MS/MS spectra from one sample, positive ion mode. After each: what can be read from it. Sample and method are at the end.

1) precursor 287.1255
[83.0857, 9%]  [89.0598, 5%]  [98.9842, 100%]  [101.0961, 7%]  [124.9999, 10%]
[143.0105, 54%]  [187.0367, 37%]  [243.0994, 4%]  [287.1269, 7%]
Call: Ion C10H24O7P+, likely [M+H]+ of C10H23O7P; structure open. Eluted at 282 s.
Peak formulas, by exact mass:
83.0857: C6H11+
89.0598: C4H9O2+
98.9842: H4O4P+
101.0961: C6H13O+
124.9999: C2H6O4P+
143.0105: C2H8O5P+
187.0367: C4H12O6P+
243.0994: C8H20O6P+ loss of C2H4O
287.1269: C10H24O7P+ (precursor)
Structure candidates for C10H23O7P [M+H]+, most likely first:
CCCCOCCOP(=O)(OCCO)OCCO (in silico), p=16%
CCCCOCCOP(=O)(O)OCCOCCO (in silico), p=4%
none of these, p=80%

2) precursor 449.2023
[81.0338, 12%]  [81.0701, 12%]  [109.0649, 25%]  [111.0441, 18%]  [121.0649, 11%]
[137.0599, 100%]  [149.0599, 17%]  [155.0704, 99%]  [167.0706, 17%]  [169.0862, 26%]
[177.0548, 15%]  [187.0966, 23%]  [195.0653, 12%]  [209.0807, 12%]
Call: Ion C20H33O11+, likely [M+H]+ of C20H32O11; structure open. Eluted at 285 s.
Peak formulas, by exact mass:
81.0338: C5H5O+
81.0701: C6H9+
109.0649: C7H9O+
111.0441: C6H7O2+
121.0649: C8H9O+
137.0599: C8H9O2+
149.0599: C9H9O2+
155.0704: C8H11O3+
167.0706: C9H11O3+
169.0862: C9H13O3+
177.0548: C10H9O3+
187.0966: C9H15O4+
195.0653: C10H11O4+
209.0807: C11H13O4+

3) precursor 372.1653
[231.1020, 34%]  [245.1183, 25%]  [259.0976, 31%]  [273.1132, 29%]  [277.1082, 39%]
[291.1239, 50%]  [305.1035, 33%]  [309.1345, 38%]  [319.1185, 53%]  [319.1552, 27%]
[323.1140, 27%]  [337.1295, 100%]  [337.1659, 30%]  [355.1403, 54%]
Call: Ion C17H26NO8+, likely [M+NH4]+ of C17H22O8; structure open. Eluted at 286 s.
Peak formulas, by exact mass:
231.1020: C14H15O3+
245.1183: C15H17O3+
259.0976: C15H15O4+
273.1132: C16H17O4+ loss of CH9NO4
277.1082: C15H17O5+ loss of C2H9NO3
291.1239: C16H19O5+ loss of CH7NO3
319.1185: C17H19O6+ loss of 2 H2O + NH3

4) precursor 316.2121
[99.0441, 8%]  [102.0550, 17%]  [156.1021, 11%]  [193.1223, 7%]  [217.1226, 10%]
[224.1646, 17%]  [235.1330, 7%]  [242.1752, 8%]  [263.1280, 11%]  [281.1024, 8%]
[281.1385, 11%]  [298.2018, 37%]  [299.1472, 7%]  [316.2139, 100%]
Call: Ion C16H30NO5+, likely [M+H]+ of C16H29NO5; structure open. Eluted at 287 s.
Peak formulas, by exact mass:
99.0441: C5H7O2+
102.0550: C4H8NO2+
156.1021: C8H14NO2+
217.1226: C14H17O2+ loss of C2H13NO3
224.1646: C13H22NO2+ loss of C3H8O3
235.1330: C14H19O3+ loss of C2H11NO2
242.1752: C13H24NO3+ loss of C3H6O2
298.2018: C16H28NO4+ loss of H2O
316.2139: C16H30NO5+ (precursor)

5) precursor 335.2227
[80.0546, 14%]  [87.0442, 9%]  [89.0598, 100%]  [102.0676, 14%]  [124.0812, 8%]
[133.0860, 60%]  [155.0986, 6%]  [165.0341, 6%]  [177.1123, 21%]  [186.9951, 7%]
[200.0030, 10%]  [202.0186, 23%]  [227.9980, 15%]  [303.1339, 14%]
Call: Ion C20H31O4+, likely [M+H]+ of C20H30O4; structure open. Eluted at 288 s.
Peak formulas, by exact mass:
87.0442: C4H7O2+
Structure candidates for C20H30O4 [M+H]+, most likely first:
Prostaglandin J2, CCCCCC(O)C=CC1C(=O)C=CC1CC=CCCCC(=O)O, p=27%
none of these, p=73%

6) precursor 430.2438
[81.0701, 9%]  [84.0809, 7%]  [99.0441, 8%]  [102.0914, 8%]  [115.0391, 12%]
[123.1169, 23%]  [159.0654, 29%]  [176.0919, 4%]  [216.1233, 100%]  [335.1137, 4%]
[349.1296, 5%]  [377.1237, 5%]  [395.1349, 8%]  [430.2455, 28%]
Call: [M+H]+ of C21H35NO8; a weak lead is COC(=O)CCC(=O)OCCN1C(C)(C)CC(OC(=O)CCC(=O)OC)CC1(C)C or something close to it. Likely class: Carboxylic acids and derivatives. Eluted at 290 s.
Peak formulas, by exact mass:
81.0701: C6H9+
84.0809: C5H10N+
99.0441: C5H7O2+
102.0914: C5H12NO+
115.0391: C5H7O3+
123.1169: C9H15+
159.0654: C7H11O4+
176.0919: C7H14NO4+
216.1233: C10H18NO4+
430.2455: C21H36NO8+ (precursor)
Structure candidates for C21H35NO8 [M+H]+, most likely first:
COC(=O)CCC(=O)OCCN1C(C)(C)CC(OC(=O)CCC(=O)OC)CC1(C)C, p=27%
CC1(C)CC(OC(=O)CCCC(=O)O)CC(C)(C)N1CCOC(=O)CCCC(=O)O (in silico), p=3%
none of these, p=70%

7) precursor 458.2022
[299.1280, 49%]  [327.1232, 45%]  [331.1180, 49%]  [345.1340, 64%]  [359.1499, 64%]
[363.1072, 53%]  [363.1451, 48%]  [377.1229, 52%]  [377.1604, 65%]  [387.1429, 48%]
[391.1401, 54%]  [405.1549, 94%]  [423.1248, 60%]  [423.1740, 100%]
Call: Ion C21H32NO10+, likely [M+NH4]+ of C21H28O10; structure open. Eluted at 292 s.
Peak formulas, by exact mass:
299.1280: C18H19O4+
327.1232: C19H19O5+
331.1180: C18H19O6+
345.1340: C19H21O6+
359.1499: C20H23O6+ loss of CH9NO4
363.1072: C18H19O8+ loss of C3H13NO2
363.1451: C19H23O7+ loss of C2H9NO3
377.1229: C19H21O8+ loss of C2H11NO2
377.1604: C20H25O7+ loss of CH7NO3
387.1429: C21H23O7+ loss of H9NO3
391.1401: C20H23O8+ loss of CH9NO2
405.1549: C21H25O8+ loss of 2 H2O + NH3

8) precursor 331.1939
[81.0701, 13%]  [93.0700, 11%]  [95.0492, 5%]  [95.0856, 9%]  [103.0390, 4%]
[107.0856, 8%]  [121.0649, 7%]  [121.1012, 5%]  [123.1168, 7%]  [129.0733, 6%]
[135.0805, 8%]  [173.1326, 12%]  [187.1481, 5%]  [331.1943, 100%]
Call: Candidate ion formulas, none certain: C17H31O4S+ 0.54. The first would be C17H30O4S as [M+H]+. If C17H31O4S+: fragment formulas: 187.1481 C14H19+, 173.1326 C13H17+, 135.0805 C9H11O+, 129.0733 C7H13S+, 123.1168 C9H15+, 121.1012 C9H13+, 121.0649 C8H9O+, 107.0856 C8H11+, 103.0390 C4H7O3+, 95.0856 C7H11+, 95.0492 C6H7O+, 93.0700 C7H9+, 81.0701 C6H9+. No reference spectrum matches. Eluted at 292 s.

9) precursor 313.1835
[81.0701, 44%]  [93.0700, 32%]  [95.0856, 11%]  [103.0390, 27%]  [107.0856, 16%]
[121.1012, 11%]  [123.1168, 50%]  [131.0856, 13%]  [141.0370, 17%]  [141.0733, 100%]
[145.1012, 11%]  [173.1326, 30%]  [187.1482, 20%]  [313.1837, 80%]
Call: Candidate ion formulas, none certain: C17H29O3S+ 0.85. If C17H29O3S+: peaks explained: 187.1482 C14H19+, 173.1326 C13H17+, 145.1012 C11H13+, 141.0733 C8H13S+, 141.0370 C7H9OS+, 131.0856 C10H11+, 123.1168 C9H15+, 121.1012 C9H13+, 107.0856 C8H11+, 103.0390 C4H7O3+, 95.0856 C7H11+, 93.0700 C7H9+, 81.0701 C6H9+. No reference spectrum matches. Eluted at 294 s.

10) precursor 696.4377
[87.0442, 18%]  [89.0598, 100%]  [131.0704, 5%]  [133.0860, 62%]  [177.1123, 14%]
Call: Likely HO-PEG15-OH, OCCOCCOCCOCCOCCOCCOCCOCCOCCOCCOCCOCCOCCOCCOCCO (C30H62O16, [M+NH4]+). Eluted at 296 s.
Peak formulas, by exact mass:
87.0442: C4H7O2+
89.0598: C4H9O2+ (piece *CCOCCO)
131.0704: C6H11O3+
133.0860: C6H13O3+ (piece *CCOCCOCCO)
177.1123: C8H17O4+ (piece *CCOCCOCCOCCO)
Structure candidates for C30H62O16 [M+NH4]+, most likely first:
HO-PEG15-OH, OCCOCCOCCOCCOCCOCCOCCOCCOCCOCCOCCOCCOCCOCCOCCO, p=89%
none of these, p=11%

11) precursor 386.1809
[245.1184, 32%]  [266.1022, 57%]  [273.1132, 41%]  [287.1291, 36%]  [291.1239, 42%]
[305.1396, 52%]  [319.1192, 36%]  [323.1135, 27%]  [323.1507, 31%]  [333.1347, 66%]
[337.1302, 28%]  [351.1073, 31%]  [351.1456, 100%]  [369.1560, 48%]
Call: Composition C18H28NO8+; not identified further. Eluted at 300 s.

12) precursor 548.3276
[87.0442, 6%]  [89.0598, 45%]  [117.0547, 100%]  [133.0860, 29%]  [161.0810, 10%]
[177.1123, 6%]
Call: Likely COC(=O)COCCOCCOCCOCCOCCOCCOCCOCCOCCOCCO (C23H46O13, [M+NH4]+). Eluted at 301 s.
Peak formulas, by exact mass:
87.0442: C4H7O2+
89.0598: C4H9O2+ (piece *CCOCCO)
117.0547: C5H9O3+
133.0860: C6H13O3+ (piece *CCOCCOCCO)
161.0810: C7H13O4+
177.1123: C8H17O4+ (piece *CCOCCOCCOCCO)
Structure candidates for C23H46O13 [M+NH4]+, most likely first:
COC(=O)COCCOCCOCCOCCOCCOCCOCCOCCOCCOCCO, p=72%
O=C(O)CCOCCOCCOCCOCCOCCOCCOCCOCCOCCOCCO, p=4%
none of these, p=24%

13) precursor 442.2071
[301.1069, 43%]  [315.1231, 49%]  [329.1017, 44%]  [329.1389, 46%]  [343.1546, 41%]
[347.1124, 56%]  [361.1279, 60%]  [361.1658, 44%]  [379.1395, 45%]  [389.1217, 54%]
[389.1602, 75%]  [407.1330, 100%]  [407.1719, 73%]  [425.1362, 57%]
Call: Composition C21H32NO9+; not identified further. Eluted at 302 s.
Peak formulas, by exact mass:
315.1231: C18H19O5+
329.1017: C18H17O6+
329.1389: C19H21O5+
343.1546: C20H23O5+ loss of CH9NO4
347.1124: C18H19O7+ loss of C3H13NO2
361.1279: C19H21O7+ loss of C2H11NO2
361.1658: C20H25O6+ loss of CH7NO3
379.1395: C19H23O8+ loss of C2H9NO
389.1602: C21H25O7+ loss of 2 H2O + NH3

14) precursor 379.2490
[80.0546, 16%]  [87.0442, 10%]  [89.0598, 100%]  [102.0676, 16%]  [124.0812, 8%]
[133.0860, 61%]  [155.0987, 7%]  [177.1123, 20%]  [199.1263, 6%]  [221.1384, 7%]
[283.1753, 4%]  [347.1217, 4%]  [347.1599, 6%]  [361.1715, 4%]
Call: Ion formula probably C22H35O5+. Eluted at 303 s.
Peak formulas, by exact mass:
87.0442: C4H7O2+

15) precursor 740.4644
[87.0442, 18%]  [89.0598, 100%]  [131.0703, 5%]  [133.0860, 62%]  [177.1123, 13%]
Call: Likely HO-PEG16-OH, OCCOCCOCCOCCOCCOCCOCCOCCOCCOCCOCCOCCOCCOCCOCCOCCO (C32H66O17, [M+NH4]+). Eluted at 303 s.
Peak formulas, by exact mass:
87.0442: C4H7O2+
89.0598: C4H9O2+ (piece *CCOCCO)
131.0703: C6H11O3+
133.0860: C6H13O3+ (piece *CCOCCOCCO)
177.1123: C8H17O4+ (piece *CCOCCOCCOCCO)
Structure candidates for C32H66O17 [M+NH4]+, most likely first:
HO-PEG16-OH, OCCOCCOCCOCCOCCOCCOCCOCCOCCOCCOCCOCCOCCOCCOCCOCCO, p=84%
none of these, p=16%

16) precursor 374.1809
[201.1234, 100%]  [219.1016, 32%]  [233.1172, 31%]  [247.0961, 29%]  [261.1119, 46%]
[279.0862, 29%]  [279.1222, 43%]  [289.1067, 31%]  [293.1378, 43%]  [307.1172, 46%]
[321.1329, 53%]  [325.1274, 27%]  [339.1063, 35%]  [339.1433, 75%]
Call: Composition C17H28NO8+; not identified further. Eluted at 303 s.
Peak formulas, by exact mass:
233.1172: C14H17O3+
247.0961: C14H15O4+
261.1119: C15H17O4+
279.0862: C14H15O6+ loss of C3H13NO2
279.1222: C15H19O5+ loss of C2H9NO3
289.1067: C16H17O5+ loss of CH11NO3
293.1378: C16H21O5+ loss of CH7NO3
307.1172: C16H19O6+ loss of CH9NO2
321.1329: C17H21O6+ loss of 2 H2O + NH3
339.1433: C17H23O7+ loss of H2O + NH3

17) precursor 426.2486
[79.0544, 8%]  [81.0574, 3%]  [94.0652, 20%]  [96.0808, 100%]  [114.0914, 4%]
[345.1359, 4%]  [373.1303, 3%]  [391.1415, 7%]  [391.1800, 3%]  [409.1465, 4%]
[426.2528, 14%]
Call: Small ions: 96.0808 C6H10N+, 94.0652 C6H8N+, 79.0544 C6H7+. Candidate ion formulas, none certain: C22H36NO7+ 0.39. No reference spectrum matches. Eluted at 304 s.

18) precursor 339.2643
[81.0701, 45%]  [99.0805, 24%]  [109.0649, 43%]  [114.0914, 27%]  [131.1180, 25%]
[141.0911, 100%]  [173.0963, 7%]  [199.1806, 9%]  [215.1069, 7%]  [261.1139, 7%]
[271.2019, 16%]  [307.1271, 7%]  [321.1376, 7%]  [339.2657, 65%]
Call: Ion formula probably C19H35N2O3+. Eluted at 304 s.
Peak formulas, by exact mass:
81.0701: C6H9+
99.0805: C6H11O+
109.0649: C7H9O+
114.0914: C6H12NO+
131.1180: C6H15N2O+
141.0911: C8H13O2+
173.0963: C12H13O+
199.1806: C11H23N2O+
271.2019: C14H27N2O3+ loss of C5H8
339.2657: C19H35N2O3+ (precursor)

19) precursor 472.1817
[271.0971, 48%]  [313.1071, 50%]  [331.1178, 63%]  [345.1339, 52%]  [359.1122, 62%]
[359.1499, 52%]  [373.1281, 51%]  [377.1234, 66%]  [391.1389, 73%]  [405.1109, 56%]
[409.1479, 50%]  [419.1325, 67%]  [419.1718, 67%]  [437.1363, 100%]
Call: Ion C21H30NO11+, likely [M+NH4]+ of C21H26O11; structure open. Eluted at 307 s.
Peak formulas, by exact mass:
313.1071: C18H17O5+
331.1178: C18H19O6+
345.1339: C19H21O6+
359.1122: C19H19O7+
359.1499: C20H23O6+
373.1281: C20H21O7+ loss of CH9NO4
377.1234: C19H21O8+ loss of C2H9NO3
391.1389: C20H23O8+ loss of CH7NO3

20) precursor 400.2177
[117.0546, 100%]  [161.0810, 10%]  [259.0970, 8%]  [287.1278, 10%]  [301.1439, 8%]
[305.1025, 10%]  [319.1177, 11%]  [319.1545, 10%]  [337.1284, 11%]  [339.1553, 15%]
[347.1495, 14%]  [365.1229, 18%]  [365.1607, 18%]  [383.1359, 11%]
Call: [M+NH4]+ of C16H30O10; a weak lead is COC(=O)COCCOCCOCCOCCOCCOCC(=O)OC or something close to it. Eluted at 309 s.

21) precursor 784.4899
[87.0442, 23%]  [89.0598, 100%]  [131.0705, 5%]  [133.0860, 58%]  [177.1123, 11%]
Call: Likely HO-PEG17-OH, OCCOCCOCCOCCOCCOCCOCCOCCOCCOCCOCCOCCOCCOCCOCCOCCOCCO (C34H70O18, [M+NH4]+). Likely class: Organooxygen compounds. Eluted at 310 s.
Peak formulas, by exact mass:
87.0442: C4H7O2+
89.0598: C4H9O2+ (piece *CCOCCO)
131.0705: C6H11O3+
133.0860: C6H13O3+ (piece *CCOCCOCCO)
177.1123: C8H17O4+ (piece *CCOCCOCCOCCO)
Structure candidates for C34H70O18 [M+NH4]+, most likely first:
HO-PEG17-OH, OCCOCCOCCOCCOCCOCCOCCOCCOCCOCCOCCOCCOCCOCCOCCOCCOCCO, p=87%
none of these, p=13%

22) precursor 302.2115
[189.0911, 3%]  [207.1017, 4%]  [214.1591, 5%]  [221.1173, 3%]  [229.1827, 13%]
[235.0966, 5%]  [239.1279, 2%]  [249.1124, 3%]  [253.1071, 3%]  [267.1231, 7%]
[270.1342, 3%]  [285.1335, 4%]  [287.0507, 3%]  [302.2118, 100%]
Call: Formula: undetermined. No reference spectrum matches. Eluted at 312 s.

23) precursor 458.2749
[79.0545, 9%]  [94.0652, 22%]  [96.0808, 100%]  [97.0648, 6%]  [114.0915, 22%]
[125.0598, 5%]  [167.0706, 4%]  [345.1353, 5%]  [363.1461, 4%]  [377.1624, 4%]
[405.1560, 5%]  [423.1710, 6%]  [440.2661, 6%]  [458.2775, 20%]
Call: Candidate ion formulas, none certain: C23H40NO8+ 0.90. The first would be C23H39NO8 as [M+H]+. If C23H40NO8+: assigned ions: 167.0706 C9H11O3+, 125.0598 C7H9O2+, 114.0915 C6H12NO+, 97.0648 C6H9O+, 96.0808 C6H10N+, 94.0652 C6H8N+, 79.0545 C6H7+. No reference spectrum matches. Eluted at 313 s.

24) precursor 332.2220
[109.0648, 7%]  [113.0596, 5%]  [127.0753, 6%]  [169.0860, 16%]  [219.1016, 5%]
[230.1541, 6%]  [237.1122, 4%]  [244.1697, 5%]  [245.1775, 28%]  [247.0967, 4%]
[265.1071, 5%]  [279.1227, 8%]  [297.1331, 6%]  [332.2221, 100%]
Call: Ion formula probably C20H30NO3+. Eluted at 313 s.
Peak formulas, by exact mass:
109.0648: C7H9O+
113.0596: C6H9O2+
127.0753: C7H11O2+
169.0860: C9H13O3+
219.1016: C13H15O3+
230.1541: C15H20NO+
244.1697: C16H22NO+ loss of C4H8O2
245.1775: C16H23NO+•
332.2221: C20H30NO3+ (precursor)

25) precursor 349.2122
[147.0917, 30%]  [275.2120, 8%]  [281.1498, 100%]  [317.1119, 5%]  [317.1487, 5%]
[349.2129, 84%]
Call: Ion formula probably C19H29N2O4+. Eluted at 314 s.
Peak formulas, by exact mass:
147.0917: C9H11N2+
275.2120: C17H27N2O+ loss of C2H2O3
281.1498: C14H21N2O4+ loss of C5H8
349.2129: C19H29N2O4+ (precursor)

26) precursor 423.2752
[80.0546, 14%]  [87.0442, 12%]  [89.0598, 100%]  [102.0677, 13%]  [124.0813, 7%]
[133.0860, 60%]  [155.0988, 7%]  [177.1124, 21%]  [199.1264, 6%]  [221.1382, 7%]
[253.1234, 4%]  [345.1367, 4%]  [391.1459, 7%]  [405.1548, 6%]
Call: Small ions: 133.0860 C6H13O3+, 89.0598 C4H9O2+, 87.0442 C4H7O2+. Possible markers: 133.0860 (polyethylene glycol unit), 89.0598 (polyethylene glycol unit). Candidate ion formulas, none certain: C24H39O6+ 0.26. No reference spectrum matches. Eluted at 316 s.

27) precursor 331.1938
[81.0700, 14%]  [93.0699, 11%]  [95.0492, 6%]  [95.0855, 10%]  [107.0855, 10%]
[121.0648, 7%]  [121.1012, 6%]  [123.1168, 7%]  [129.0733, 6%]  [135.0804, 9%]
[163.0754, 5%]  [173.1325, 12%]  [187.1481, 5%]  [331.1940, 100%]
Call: Candidate ion formulas, none certain: C17H31O4S+ 0.56. The first would be C17H30O4S as [M+H]+. If C17H31O4S+: main product ions: 187.1481 C14H19+, 173.1325 C13H17+, 163.0754 C10H11O2+, 135.0804 C9H11O+, 129.0733 C7H13S+, 123.1168 C9H15+, 121.1012 C9H13+, 121.0648 C8H9O+, 107.0855 C8H11+, 95.0855 C7H11+, 95.0492 C6H7O+, 93.0699 C7H9+, 81.0700 C6H9+. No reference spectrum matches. Eluted at 320 s.

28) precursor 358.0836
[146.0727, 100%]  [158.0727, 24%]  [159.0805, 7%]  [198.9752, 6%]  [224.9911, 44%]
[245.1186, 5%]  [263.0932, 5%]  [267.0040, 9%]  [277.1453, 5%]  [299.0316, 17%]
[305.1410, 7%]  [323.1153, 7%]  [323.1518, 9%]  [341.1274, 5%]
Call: Probably not a sample metabolite as such: calcium adduct ion, CaC10H24NO8S+. Eluted at 322 s.

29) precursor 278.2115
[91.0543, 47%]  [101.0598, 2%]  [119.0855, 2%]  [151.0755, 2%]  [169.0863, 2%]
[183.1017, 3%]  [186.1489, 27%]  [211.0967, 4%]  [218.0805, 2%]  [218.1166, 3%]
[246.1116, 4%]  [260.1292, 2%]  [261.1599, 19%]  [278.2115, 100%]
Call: Ion C17H28NO2+, likely [M]+ of C17H28NO2; structure open. Eluted at 324 s.
Peak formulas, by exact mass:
91.0543: C7H7+
101.0598: C5H9O2+
119.0855: C9H11+
151.0755: C9H11O2+
186.1489: C10H20NO2+ loss of C7H8
278.2115: C17H28NO2+ (precursor)

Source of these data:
Acquired on: Q Exactive
Study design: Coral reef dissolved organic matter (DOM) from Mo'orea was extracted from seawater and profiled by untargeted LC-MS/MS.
Sample metadata: method: Q Exactive LC-MS/MS, PPL extract; run type: standard
Title: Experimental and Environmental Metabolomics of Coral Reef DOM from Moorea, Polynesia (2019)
